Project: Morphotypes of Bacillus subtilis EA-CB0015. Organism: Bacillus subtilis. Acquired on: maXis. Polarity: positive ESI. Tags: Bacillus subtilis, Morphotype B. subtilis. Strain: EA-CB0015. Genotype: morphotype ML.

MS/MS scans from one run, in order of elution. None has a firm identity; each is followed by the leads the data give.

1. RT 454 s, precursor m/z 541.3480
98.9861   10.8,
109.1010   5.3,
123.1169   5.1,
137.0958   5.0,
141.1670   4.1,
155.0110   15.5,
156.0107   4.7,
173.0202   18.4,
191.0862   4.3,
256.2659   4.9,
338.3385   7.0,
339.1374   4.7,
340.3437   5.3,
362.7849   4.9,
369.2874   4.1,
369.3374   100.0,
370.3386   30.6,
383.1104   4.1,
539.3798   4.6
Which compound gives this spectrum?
Tentatively the lipid LPG 20:0 (C26H53O9P, [M+H]+).
Peak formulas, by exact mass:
  369.3374 C23H45O3+
  191.0862 C15H11+
  173.0202 C3H10O6P+
  155.0110 C3H8O5P+
  137.0958 C9H13O+
  123.1169 C9H15+
  109.1010 C8H13+

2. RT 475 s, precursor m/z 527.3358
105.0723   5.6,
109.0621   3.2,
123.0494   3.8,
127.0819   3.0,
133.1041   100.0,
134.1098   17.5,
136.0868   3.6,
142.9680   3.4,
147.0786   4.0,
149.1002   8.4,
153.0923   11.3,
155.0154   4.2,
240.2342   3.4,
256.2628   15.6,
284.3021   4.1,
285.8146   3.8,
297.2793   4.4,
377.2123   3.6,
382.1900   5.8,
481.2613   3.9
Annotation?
Tentative composition C32H47O6+. This scan alone may not settle the call. Some main peaks are unassigned, so the spectrum may be mixed.

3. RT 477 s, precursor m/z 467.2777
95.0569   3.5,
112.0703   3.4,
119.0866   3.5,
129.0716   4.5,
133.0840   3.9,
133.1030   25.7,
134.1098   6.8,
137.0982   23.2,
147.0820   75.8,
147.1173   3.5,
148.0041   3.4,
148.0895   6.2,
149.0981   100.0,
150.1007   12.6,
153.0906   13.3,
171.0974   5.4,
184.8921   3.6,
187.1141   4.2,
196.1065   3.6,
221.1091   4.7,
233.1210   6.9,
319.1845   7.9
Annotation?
Tentative composition C29H39O5+. This scan alone may not settle the call. Some main peaks are unassigned, so the spectrum may be mixed.

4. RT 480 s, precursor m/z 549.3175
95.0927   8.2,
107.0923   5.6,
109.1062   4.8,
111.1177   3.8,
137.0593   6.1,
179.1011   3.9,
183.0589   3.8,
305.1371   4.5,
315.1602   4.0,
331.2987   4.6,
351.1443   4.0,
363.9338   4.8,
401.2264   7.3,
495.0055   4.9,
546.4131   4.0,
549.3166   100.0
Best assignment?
Tentative composition C32H46NaO6+. Another ion of the same compound would help confirm this.

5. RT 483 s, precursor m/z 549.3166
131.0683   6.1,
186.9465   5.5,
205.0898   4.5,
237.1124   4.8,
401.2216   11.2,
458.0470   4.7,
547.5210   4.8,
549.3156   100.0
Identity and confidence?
Tentative composition C32H46NaO6+. Another ion of the same compound would help confirm this.

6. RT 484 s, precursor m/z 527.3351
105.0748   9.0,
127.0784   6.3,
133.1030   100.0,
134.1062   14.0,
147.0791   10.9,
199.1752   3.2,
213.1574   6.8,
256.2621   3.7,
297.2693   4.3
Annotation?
Tentative composition C32H47O6+. This scan alone may not settle the call.
Peak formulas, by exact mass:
  133.1030 C10H13+

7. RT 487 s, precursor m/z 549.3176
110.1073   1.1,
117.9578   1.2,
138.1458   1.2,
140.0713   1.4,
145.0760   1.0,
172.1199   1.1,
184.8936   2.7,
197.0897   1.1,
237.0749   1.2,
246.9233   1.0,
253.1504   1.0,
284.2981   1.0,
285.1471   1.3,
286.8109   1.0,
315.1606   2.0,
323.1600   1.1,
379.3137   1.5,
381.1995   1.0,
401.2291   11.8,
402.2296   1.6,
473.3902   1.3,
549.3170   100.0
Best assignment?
Tentative composition C32H46NaO6+. Another ion of the same compound would help confirm this.
Peak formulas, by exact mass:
  549.3170 C32H46NaO6+ (precursor)
  401.2291 C22H34NaO5+
  323.1600 C19H24NaO3+
  315.1606 C19H23O4+

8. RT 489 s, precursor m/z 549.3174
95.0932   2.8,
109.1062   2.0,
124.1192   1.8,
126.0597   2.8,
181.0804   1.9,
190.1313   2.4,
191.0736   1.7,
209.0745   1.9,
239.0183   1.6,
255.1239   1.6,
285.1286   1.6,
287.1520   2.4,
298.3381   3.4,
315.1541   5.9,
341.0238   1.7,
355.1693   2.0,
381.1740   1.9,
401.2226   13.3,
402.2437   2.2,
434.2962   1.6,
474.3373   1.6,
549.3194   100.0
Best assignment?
Tentative composition C32H46NaO6+. Another ion of the same compound would help confirm this.

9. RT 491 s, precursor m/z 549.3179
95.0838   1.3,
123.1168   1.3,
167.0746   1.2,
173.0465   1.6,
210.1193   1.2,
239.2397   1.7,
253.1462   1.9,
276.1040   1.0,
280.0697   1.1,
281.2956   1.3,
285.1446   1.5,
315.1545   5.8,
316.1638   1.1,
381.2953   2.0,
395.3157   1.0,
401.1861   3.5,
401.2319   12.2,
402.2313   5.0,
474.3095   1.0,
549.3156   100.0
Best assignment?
Tentative composition C32H46NaO6+. Another ion of the same compound would help confirm this.
Peak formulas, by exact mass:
  549.3156 C32H46NaO6+ (precursor)
  285.1446 C16H22NaO3+
  253.1462 C14H21O4+
  239.2397 C16H31O+
  173.0465 C7H9O5+
  123.1168 C9H15+

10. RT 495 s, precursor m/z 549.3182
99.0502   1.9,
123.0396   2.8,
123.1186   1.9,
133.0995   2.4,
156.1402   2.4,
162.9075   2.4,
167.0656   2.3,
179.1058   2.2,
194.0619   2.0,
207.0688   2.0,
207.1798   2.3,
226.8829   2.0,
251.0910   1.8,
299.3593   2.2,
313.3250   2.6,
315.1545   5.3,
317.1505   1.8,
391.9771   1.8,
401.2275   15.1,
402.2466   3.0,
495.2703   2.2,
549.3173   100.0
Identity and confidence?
Tentative composition C32H46NaO6+. Another ion of the same compound would help confirm this.

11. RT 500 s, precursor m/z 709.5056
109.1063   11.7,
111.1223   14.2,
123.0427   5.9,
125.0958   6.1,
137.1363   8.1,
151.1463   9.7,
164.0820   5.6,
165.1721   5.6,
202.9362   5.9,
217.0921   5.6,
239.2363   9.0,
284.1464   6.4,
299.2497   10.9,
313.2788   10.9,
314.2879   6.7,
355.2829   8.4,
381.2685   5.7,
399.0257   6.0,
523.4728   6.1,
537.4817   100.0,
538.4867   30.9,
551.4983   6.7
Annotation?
C37H74O10P+; most likely C37H73O10P as [M+H]+. No structure assigned. This scan alone may not settle the call.
Peak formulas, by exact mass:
  523.4728 C33H63O4+
  355.2829 C21H39O4+
  239.2363 C16H31O+
  125.0958 C8H13O+

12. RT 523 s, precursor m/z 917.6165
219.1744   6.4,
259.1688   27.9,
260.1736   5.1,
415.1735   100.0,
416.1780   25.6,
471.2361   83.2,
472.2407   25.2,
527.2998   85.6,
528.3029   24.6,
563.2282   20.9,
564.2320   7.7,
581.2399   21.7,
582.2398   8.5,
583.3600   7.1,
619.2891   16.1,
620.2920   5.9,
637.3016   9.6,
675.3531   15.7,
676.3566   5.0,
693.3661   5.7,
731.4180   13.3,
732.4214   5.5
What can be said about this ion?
Likely CC(C)(C)c1cc(CCC(=O)OCC(CO)(COC(=O)CCc2cc(C(C)(C)C)c(O)c(C(C)(C)C)c2)COC(=O)CCc2cc(C(C)(C)C)c(O)c(C(C)(C)C)c2)cc(C(C)(C)C)c1O (C56H84O10, [M+H]+).
Peak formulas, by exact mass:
  731.4180 C44H59O9+
  693.3661 C40H53O10+
  675.3531 C40H51O9+
  637.3016 C36H45O10+
  619.2891 C36H43O9+
  583.3600 C35H51O7+
  581.2399 C32H37O10+
  563.2282 C32H35O9+
  527.2998 C31H43O7+
  259.1688 C17H23O2+
  219.1744 C15H23O+
Possible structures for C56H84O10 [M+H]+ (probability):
  CC(C)(C)c1cc(CCC(=O)OCC(CO)(COC(=O)CCc2cc(C(C)(C)C)c(O)c(C(C)(C)C)c2)COC(=O)CCc2cc(C(C)(C)C)c(O)c(C(C)(C)C)c2)cc(C(C)(C)C)c1O 0.72
  none of these 0.28

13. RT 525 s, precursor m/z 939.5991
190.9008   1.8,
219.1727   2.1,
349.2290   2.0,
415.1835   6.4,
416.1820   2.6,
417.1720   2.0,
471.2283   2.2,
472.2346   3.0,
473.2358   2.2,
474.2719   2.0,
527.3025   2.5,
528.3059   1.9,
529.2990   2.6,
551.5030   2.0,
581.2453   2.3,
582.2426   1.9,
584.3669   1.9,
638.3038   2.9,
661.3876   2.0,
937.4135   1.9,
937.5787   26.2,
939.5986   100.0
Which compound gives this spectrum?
Tentative composition C56H84NaO10+. Another ion of the same compound would help confirm this.

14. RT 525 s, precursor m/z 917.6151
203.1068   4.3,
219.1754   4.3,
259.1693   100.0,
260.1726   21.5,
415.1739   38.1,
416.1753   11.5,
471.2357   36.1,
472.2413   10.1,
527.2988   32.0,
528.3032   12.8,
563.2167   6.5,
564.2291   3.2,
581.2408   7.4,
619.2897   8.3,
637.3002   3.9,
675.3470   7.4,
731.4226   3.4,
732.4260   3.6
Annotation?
Likely CC(C)(C)c1cc(CCC(=O)OCC(CO)(COC(=O)CCc2cc(C(C)(C)C)c(O)c(C(C)(C)C)c2)COC(=O)CCc2cc(C(C)(C)C)c(O)c(C(C)(C)C)c2)cc(C(C)(C)C)c1O (C56H84O10, [M+H]+).
Peak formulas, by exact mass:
  619.2897 C36H43O9+
  581.2408 C32H37O10+
  527.2988 C31H43O7+
  259.1693 C17H23O2+
  219.1754 C15H23O+
  203.1068 C13H15O2+
Possible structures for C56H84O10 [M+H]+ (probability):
  CC(C)(C)c1cc(CCC(=O)OCC(CO)(COC(=O)CCc2cc(C(C)(C)C)c(O)c(C(C)(C)C)c2)COC(=O)CCc2cc(C(C)(C)C)c(O)c(C(C)(C)C)c2)cc(C(C)(C)C)c1O 0.72
  none of these 0.28

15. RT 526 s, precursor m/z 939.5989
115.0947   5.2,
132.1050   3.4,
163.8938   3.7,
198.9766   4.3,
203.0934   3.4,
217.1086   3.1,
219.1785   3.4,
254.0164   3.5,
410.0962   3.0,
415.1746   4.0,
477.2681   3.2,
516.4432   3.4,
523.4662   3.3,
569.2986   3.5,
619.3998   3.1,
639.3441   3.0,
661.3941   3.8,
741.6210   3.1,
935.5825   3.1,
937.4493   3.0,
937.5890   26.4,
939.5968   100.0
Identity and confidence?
Tentative composition C56H84NaO10+. Another ion of the same compound would help confirm this.

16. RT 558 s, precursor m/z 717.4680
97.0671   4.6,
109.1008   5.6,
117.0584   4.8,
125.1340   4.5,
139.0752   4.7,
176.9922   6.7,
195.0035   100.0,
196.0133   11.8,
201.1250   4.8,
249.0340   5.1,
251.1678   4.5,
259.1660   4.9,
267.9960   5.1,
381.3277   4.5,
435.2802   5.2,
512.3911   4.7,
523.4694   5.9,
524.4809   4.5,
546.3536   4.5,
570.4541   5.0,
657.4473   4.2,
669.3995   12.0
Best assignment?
Tentative composition C36H71NaO10P+.
Peak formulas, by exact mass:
  657.4473 C34H67NaO8P+
  195.0035 C3H9NaO6P+
  176.9922 C3H7NaO5P+
  139.0752 C8H11O2+
  125.1340 C9H17+
  109.1008 C8H13+

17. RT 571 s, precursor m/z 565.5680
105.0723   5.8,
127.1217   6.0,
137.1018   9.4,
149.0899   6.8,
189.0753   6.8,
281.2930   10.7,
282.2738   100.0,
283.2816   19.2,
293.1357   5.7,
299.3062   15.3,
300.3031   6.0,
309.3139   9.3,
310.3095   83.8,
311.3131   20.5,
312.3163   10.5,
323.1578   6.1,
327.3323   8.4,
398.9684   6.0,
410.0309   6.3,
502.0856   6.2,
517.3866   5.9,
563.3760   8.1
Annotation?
The ion is C36H73N2O2+. This scan alone may not settle the call. Some main peaks are unassigned, so the spectrum may be mixed.

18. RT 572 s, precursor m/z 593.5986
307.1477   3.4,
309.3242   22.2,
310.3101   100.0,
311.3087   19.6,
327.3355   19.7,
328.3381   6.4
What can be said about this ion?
[M+H]+ of C38H76N2O2; a weak lead is CCCCCCCCCCCCCCCCCC(=O)NCCNC(=O)CCCCCCCCCCCCCCCCC or something close to it. This scan alone may not settle the call.
Peak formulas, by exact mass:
  327.3355 C20H43N2O+
  311.3087 C19H39N2O+
  310.3101 C20H40NO+
Possible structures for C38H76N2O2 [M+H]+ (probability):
  CCCCCCCCCCCCCCCCCC(=O)NCCNC(=O)CCCCCCCCCCCCCCCCC 0.61
  N-(2-aminoethyl)-N-octadecanoyloctadecanamide, CCCCCCCCCCCCCCCCCC(=O)N(CCN)C(=O)CCCCCCCCCCCCCCCCC 0.04
  none of these 0.35

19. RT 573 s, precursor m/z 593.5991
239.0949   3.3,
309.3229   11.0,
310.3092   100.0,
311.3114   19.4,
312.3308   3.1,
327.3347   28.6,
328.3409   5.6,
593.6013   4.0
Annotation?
C38H77N2O2+; most likely C38H76N2O2 as [M+H]+. No structure assigned. This scan alone may not settle the call.
Peak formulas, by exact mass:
  593.6013 C38H77N2O2+ (precursor)
  310.3092 C20H40NO+
Possible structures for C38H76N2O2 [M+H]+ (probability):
  CCCCCCCCCCCCCCCCCC(=O)NCCNC(=O)CCCCCCCCCCCCCCCCC 0.39
  CC(C)CCCCCCCCCCCCCCC(=O)NCCNC(=O)CCCCCCCCCCCCCCC(C)C 0.04
  none of these 0.57

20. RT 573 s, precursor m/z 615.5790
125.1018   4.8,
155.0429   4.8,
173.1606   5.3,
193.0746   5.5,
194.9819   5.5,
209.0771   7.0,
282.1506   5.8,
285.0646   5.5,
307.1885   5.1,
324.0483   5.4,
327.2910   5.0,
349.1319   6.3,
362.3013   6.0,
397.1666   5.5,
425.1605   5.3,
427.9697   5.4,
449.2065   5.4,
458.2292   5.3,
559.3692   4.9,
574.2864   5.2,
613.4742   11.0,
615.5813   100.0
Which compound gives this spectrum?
The ion is C38H76N2NaO2+. Another ion of the same compound would help confirm this.

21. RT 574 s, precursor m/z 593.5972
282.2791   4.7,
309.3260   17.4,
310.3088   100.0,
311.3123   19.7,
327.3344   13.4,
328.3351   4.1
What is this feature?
[M+H]+ of C38H76N2O2; probably CCCCCCCCCCCCCCCCCC(=O)NCCNC(=O)CCCCCCCCCCCCCCCCC or a near isomer.
Peak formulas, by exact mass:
  310.3088 C20H40NO+
  309.3260 C20H41N2+
  282.2791 C18H36NO+
Possible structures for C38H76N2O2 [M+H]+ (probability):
  CCCCCCCCCCCCCCCCCC(=O)NCCNC(=O)CCCCCCCCCCCCCCCCC 0.75
  none of these 0.25

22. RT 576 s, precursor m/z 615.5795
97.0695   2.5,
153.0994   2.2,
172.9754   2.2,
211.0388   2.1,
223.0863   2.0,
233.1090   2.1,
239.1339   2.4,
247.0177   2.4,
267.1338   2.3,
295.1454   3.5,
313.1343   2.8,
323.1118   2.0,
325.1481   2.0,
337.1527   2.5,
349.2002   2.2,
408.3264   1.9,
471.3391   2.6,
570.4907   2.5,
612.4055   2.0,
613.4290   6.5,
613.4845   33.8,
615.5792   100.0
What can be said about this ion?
The ion is C38H76N2NaO2+. Another ion of the same compound would help confirm this.
